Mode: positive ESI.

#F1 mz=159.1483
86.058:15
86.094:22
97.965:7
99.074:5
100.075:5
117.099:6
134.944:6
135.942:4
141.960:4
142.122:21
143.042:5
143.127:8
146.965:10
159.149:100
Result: Losses from the precursor: NH3 to 142.122, C3H9N to 100.075. Fragments with one fitting formula: 142.122 C8H16NO+. No formula scored well. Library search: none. Observed at 0.6 min.

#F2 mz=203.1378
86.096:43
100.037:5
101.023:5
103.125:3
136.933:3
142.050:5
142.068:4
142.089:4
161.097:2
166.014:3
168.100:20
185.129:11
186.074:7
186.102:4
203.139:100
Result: Losses from the precursor: H2O + NH3 to 168.100. Fragments with one fitting formula: 101.023 C4H5O3+, 86.096 C5H12N+. No formula scored well. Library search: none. Observed at 0.6 min.

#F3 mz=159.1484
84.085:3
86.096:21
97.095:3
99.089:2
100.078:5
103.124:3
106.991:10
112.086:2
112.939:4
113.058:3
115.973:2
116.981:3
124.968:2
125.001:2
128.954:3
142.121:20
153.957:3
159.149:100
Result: Losses from the precursor: NH3 to 142.121. Fragments with one fitting formula: 86.096 C5H12N+. No formula scored well. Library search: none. Observed at 0.6 min.

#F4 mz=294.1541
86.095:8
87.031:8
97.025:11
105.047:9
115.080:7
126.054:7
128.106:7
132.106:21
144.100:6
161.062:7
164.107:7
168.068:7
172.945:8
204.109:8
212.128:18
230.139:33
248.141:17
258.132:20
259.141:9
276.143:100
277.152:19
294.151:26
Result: Ion formula C12H24NO7+; adduct and structure open. A better scan would help confirm this. Observed at 0.7 min.

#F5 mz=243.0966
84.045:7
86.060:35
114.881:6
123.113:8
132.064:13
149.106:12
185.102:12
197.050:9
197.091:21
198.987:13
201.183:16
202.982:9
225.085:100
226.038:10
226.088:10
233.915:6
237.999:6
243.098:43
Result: Ion formula probably C10H15N2O5+. A better scan would help confirm this. Observed at 0.7 min.

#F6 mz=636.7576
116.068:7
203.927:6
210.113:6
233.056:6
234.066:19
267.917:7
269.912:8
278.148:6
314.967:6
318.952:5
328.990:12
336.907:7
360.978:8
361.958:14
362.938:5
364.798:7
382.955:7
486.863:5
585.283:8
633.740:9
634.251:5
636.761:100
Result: Reads as inorganic or metal-containing ion. Observed at 1.2 min.

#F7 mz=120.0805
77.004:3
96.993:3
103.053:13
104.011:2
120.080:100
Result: Ion formula C8H10N+; adduct and structure open. A better scan would help confirm this. Observed at 1.2 min.
Peak formulas, by exact mass: m/z 103.053 C8H7+ (NH3 lost); m/z 120.080 C8H10N+ (precursor)

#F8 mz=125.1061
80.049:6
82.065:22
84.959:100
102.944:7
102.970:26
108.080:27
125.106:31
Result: Losses from the precursor: NH3 to 108.080. Fragments with one fitting formula: 82.065 C5H8N+, 80.049 C5H6N+. No formula scored well. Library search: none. Observed at 1.8 min.

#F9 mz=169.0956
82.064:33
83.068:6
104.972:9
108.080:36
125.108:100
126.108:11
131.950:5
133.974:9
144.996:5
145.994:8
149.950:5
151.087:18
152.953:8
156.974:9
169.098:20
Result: Fragments with one fitting formula: 151.087 C8H11N2O+, 108.080 C7H10N+. No formula scored well. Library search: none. Observed at 1.9 min.

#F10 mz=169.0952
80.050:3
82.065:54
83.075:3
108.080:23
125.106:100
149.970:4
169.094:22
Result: Fragments with one fitting formula: 108.080 C7H10N+, 82.065 C5H8N+. No formula scored well. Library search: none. Observed at 1.9 min.

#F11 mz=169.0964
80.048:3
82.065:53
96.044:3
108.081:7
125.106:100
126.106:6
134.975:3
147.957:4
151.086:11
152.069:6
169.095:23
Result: Losses from the precursor: H2O to 151.086, CO2 to 125.106. Fragments with one fitting formula: 108.081 C7H10N+, 82.065 C5H8N+. No formula scored well. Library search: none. Observed at 1.9 min.

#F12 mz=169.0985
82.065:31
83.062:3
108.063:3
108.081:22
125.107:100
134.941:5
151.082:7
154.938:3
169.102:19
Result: Fragments with one fitting formula: 125.107 C7H13N2+, 108.081 C7H10N+, 82.065 C5H8N+. No formula scored well. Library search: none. Observed at 1.9 min.

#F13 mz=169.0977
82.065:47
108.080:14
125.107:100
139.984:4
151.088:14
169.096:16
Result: Ion formula probably C8H13N2O2+. A better scan would help confirm this. Observed at 1.9 min.
Peak formulas, by exact mass: m/z 82.065 C5H8N+ (C3H5NO2 lost); m/z 108.080 C7H10N+ (CH3NO2 lost); m/z 125.107 C7H13N2+ (CO2 lost); m/z 169.096 C8H13N2O2+ (precursor)

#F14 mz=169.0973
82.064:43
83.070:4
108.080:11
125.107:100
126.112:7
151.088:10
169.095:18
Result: Ion formula probably C8H13N2O2+. A better scan would help confirm this. Observed at 2.0 min.
Peak formulas, by exact mass: m/z 108.080 C7H10N+ (CH3NO2 lost); m/z 125.107 C7H13N2+ (CO2 lost); m/z 169.095 C8H13N2O2+ (precursor)

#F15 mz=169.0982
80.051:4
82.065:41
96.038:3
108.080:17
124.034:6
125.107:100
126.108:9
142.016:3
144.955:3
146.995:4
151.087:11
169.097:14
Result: Losses from the precursor: H2O to 151.087, CO2 to 125.107. Fragments with one fitting formula: 151.087 C8H11N2O+, 125.107 C7H13N2+, 108.080 C7H10N+, 82.065 C5H8N+. No formula scored well. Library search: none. Observed at 2.0 min.

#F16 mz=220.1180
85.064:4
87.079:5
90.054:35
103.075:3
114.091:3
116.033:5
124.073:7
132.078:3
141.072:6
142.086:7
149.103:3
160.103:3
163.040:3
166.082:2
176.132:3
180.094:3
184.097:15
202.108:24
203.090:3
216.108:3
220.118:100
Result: Ion formula C9H18NO5+; adduct and structure open. A better scan would help confirm this. Observed at 2.0 min.

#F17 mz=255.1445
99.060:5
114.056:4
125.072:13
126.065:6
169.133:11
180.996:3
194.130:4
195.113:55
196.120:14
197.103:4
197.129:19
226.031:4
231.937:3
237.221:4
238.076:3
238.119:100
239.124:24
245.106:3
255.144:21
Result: Ion formula probably C11H19N4O3+. A better scan would help confirm this. Observed at 2.0 min.
Peak formulas, by exact mass: m/z 114.056 C5H8NO2+; m/z 126.065 C5H8N3O+; m/z 169.133 C9H17N2O+ (C2H2N2O2 lost); m/z 195.113 C10H15N2O2+ (CH4N2O lost); m/z 196.120 C10H16N2O2+•; m/z 197.103 C8H13N4O2+ (C3H6O lost); m/z 197.129 C10H17N2O2+ (CH2N2O lost); m/z 238.119 C11H16N3O3+ (NH3 lost); m/z 255.144 C11H19N4O3+ (precursor)

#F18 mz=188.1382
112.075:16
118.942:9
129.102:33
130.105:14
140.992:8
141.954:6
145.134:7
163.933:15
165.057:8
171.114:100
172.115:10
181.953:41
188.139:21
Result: Fragments with one fitting formula: 129.102 C6H13N2O+, 112.075 C6H10NO+. No formula scored well. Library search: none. Observed at 2.0 min.

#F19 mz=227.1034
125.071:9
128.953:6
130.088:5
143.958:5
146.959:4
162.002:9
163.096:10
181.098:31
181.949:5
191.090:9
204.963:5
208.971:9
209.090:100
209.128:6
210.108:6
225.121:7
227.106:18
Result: Ion formula C10H15N2O4+; adduct and structure open. A better scan would help confirm this. Observed at 2.1 min.

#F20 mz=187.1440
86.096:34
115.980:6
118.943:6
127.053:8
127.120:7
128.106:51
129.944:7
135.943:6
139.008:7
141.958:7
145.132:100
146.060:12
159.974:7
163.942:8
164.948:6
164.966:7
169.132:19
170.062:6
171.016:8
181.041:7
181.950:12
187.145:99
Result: Ion formula C9H19N2O2+; adduct and structure open. A better scan would help confirm this. Observed at 2.3 min.

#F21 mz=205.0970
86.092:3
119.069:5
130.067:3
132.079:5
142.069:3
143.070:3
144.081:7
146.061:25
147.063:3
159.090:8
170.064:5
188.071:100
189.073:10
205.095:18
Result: Likely Tryptophan, NC(Cc1c[nH]c2ccccc12)C(=O)O (C11H12N2O2, [M+H]+). Class: Indoles and derivatives. A better scan would help confirm this. Observed at 2.3 min.
Ranked candidates for C11H12N2O2 [M+H]+: Tryptophan, NC(Cc1c[nH]c2ccccc12)C(=O)O, p=0.87; none of these, p=0.13
Peak formulas, by exact mass: m/z 144.081 C10H10N+ (CH3NO2 lost); m/z 188.071 C11H10NO2+ (NH3 lost); m/z 205.095 C11H13N2O2+ (precursor)

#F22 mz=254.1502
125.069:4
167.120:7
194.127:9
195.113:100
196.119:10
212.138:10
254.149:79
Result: Likely 2-(hexanoylamino)-3-(1H-imidazol-5-yl)propanoic acid, CCCCCC(=O)NC(Cc1cnc[nH]1)C(=O)O or a close isomer (C12H19N3O3, [M+H]+). A better scan would help confirm this. Observed at 2.3 min.
Ranked candidates for C12H19N3O3 [M+H]+: 2-(hexanoylamino)-3-(1H-imidazol-5-yl)propanoic acid, CCCCCC(=O)NC(Cc1cnc[nH]1)C(=O)O, p=0.34; His-C6:0, CCCCCC(=O)NC(Cc1ncc[nH]1)C(=O)O, p=0.04; none of these, p=0.62
Peak formulas, by exact mass: m/z 195.113 C10H15N2O2+ (C2H5NO lost); m/z 254.149 C12H20N3O3+ (precursor)

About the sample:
Sample origin: Homo sapiens
MS platform: maXis
Study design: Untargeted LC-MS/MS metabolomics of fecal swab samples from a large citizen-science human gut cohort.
Material: feces
Extract: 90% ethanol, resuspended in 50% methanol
Project: AmericanGut3K dataset
Accession: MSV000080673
